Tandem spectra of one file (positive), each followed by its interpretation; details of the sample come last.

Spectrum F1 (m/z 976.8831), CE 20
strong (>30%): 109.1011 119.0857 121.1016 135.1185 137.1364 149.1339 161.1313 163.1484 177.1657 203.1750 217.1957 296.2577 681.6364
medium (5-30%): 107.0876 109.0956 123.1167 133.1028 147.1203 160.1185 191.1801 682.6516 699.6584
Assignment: By mass alone: 163.1484 C12H19+, 149.1339 C11H17+, 133.1028 C10H13+, 123.1167 C9H15+, 119.0857 C9H11+, 109.1011 C8H13+. Retention time: 624 s.

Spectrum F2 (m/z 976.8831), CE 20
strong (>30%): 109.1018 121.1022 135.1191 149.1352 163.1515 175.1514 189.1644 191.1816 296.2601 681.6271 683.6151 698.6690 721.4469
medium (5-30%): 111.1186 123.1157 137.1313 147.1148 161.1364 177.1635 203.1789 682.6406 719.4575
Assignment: By mass alone: 109.1018 C8H13+. Retention time: 624 s.

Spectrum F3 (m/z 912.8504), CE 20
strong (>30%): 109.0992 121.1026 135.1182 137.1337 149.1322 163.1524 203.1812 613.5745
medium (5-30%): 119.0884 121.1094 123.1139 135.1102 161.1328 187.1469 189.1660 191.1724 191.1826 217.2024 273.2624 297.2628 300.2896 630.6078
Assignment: By mass alone: 161.1328 C12H17+, 137.1337 C10H17+. Retention time: 624 s.

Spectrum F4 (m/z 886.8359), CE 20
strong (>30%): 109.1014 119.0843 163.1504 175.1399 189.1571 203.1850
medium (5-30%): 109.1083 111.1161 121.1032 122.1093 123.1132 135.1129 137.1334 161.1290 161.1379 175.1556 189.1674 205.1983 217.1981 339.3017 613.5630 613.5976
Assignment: By mass alone: 137.1334 C10H17+, 111.1161 C8H15+, 109.1014 C8H13+. Retention time: 624 s.

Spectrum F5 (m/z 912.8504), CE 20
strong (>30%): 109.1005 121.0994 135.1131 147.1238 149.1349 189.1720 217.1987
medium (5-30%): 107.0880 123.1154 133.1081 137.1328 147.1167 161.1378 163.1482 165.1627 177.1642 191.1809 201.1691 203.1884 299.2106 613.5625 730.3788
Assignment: Ion formula probably C63H110NO2+. Much of the strong signal is not assigned to this ion. Retention time: 624 s.

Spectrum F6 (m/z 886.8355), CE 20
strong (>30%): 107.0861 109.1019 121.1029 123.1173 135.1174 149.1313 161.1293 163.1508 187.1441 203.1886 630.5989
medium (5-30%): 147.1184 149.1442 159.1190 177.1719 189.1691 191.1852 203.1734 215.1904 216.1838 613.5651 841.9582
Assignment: By mass alone: 147.1184 C11H15+, 123.1173 C9H15+, 109.1019 C8H13+, 107.0861 C8H11+. Retention time: 623 s.

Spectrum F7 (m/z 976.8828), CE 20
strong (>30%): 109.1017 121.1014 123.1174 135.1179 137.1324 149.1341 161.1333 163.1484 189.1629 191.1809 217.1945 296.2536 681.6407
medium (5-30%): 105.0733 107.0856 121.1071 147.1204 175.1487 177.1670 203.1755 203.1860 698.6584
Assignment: By mass alone: 163.1484 C12H19+, 161.1333 C12H17+, 149.1341 C11H17+, 137.1324 C10H17+, 123.1174 C9H15+, 109.1017 C8H13+, 107.0856 C8H11+. Retention time: 623 s.

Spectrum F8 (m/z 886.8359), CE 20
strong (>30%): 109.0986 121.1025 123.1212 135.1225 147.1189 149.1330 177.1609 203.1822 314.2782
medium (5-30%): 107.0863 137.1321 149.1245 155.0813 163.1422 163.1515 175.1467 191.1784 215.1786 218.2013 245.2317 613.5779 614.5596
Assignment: By mass alone: 149.1330 C11H17+, 107.0863 C8H11+. Retention time: 624 s.

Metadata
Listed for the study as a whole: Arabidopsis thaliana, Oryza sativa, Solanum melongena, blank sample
Acquired on: Waters XEVO-G2QTOF
Project: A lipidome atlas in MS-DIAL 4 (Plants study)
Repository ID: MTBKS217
